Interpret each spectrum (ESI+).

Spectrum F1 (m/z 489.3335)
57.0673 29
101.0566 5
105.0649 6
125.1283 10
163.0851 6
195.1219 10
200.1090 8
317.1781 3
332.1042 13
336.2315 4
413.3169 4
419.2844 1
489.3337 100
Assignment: Tentative composition C24H50NaO8+. Another ion of the same compound would help confirm this. Observed at 142 s.

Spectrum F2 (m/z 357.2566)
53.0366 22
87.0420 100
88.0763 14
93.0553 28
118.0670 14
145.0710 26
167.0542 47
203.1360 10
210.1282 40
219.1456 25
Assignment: The ion is C18H38NaO5+. Another ion of the same compound would help confirm this. Some main peaks are unassigned, so the spectrum may be mixed. Observed at 145 s.

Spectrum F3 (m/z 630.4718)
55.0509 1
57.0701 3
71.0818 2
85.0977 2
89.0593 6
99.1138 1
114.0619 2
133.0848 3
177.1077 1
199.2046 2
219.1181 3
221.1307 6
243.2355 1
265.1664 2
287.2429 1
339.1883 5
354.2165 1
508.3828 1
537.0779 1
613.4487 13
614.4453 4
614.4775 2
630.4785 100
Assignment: Mass differences fit NH3 to 613.4487. The ion is C31H68NO11+. This scan alone may not settle the call. Observed at 146 s.

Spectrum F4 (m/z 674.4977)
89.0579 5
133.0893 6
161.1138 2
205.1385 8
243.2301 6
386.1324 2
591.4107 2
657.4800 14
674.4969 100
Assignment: Tentative composition C33H72NO12+. Class: Organooxygen compounds. This scan alone may not settle the call. Observed at 147 s.

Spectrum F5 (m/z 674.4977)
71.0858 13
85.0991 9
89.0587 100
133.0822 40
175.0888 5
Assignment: Tentatively CCCCCCCCCCCOCCOCCOCCOCCOCCOCCOCCOCCOCCOCCOCCO or a related isomer (C33H68O12, [M+NH4]+). Class: Organooxygen compounds. Observed at 147 s.
Candidates for C33H68O12 [M+NH4]+, with the chance of each: CCCCCCCCCCCOCCOCCOCCOCCOCCOCCOCCOCCOCCOCCOCCO 0.63; something else 0.37

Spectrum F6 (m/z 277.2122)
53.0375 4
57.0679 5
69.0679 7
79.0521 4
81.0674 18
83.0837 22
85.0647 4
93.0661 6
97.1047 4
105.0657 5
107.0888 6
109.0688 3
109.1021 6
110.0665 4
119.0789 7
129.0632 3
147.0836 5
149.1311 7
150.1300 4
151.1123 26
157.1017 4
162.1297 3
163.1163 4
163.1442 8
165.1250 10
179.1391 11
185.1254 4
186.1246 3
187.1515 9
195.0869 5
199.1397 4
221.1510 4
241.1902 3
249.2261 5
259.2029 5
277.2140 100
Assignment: Mass differences fit H2O to 259.2029, 2 H2O to 241.1902, C4H8 to 221.1510. Tentative composition C18H29O2+. This scan alone may not settle the call. Observed at 149 s.

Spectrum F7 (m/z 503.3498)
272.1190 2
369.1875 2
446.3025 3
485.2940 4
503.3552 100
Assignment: The ion is C25H52NaO8+. Another ion of the same compound would help confirm this. Observed at 150 s.

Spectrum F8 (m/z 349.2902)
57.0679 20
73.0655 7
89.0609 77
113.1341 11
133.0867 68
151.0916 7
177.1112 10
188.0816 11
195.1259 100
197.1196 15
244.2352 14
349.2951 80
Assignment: The ion is C19H41O5+. This scan alone may not settle the call. Observed at 152 s.

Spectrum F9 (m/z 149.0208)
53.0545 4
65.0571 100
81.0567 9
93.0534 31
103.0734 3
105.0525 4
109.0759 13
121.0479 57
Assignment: Not annotated. Observed at 154 s.

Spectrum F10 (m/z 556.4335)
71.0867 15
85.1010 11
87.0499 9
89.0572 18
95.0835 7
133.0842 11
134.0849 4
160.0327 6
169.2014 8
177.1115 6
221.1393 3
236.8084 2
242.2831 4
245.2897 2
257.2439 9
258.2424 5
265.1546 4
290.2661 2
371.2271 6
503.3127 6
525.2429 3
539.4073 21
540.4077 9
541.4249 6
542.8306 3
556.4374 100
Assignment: Mass differences fit NH3 to 539.4073. The ion is C28H62NO9+. This scan alone may not settle the call. Observed at 155 s.

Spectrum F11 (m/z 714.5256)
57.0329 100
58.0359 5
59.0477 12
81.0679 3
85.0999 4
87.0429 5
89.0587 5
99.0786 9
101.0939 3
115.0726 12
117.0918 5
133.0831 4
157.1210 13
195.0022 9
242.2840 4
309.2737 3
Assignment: Fragment formulas: 157.1210 C9H17O2+, 117.0918 C6H13O2+, 99.0786 C6H11O+, 87.0429 C4H7O2+, 59.0477 C3H7O+, 57.0329 C3H5O+. Tentative composition C36H76NO12+. Observed at 156 s.
Candidates for C36H72O12 [M+NH4]+, with the chance of each: C=CCOCC(C)OCC(C)OCC(C)OCC(C)OCC(C)OCC(C)OCC(C)OCC(C)OCC(C)OCC(C)OCC(C)O (in silico) 0.14; something else 0.86

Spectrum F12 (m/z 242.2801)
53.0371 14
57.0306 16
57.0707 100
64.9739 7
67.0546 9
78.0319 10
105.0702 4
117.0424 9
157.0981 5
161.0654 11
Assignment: No confident match or formula. Observed at 157 s.

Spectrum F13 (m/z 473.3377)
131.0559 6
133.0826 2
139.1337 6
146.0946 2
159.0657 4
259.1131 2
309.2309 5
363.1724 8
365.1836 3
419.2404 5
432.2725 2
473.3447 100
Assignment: Tentative composition C24H50NaO7+. Another ion of the same compound would help confirm this. Observed at 158 s.

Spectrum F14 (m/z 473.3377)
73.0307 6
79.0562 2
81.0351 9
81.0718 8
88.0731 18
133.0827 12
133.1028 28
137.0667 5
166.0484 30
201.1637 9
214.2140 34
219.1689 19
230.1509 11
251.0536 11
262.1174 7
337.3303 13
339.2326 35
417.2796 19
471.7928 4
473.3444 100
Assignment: Tentative composition C24H50NaO7+. Another ion of the same compound would help confirm this. Observed at 158 s.

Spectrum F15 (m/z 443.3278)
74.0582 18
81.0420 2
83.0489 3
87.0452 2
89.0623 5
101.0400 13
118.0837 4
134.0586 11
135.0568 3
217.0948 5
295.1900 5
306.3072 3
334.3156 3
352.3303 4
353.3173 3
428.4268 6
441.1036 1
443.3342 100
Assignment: Reads as siloxane background ion. This scan alone may not settle the call. Observed at 159 s.

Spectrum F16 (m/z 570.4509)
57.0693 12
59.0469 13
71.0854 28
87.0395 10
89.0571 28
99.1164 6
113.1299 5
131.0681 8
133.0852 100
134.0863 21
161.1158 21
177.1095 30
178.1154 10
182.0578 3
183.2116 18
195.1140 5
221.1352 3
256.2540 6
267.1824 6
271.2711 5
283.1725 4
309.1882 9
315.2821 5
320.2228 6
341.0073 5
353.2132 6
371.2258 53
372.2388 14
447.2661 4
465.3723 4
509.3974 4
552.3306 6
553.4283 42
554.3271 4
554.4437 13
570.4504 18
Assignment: Mass differences fit NH3 to 553.4283. Tentative composition C29H64NO9+. This scan alone may not settle the call. Observed at 162 s.
Candidates for C29H60O9 [M+NH4]+, with the chance of each: CCCCCCCCCCCCCOCCOCCOCCOCCOCCOCCOCCOCCO 0.19; something else 0.81

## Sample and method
Organism: Antarctic bacteria
Mass spectrometer: Agilent QTOF
Study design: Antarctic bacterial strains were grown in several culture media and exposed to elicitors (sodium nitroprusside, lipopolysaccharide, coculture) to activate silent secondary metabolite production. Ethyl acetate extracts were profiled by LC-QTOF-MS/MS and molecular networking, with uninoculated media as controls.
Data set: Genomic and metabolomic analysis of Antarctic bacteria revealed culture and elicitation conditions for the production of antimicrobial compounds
Keywords: Metabolome, Antarctic, Bacteria
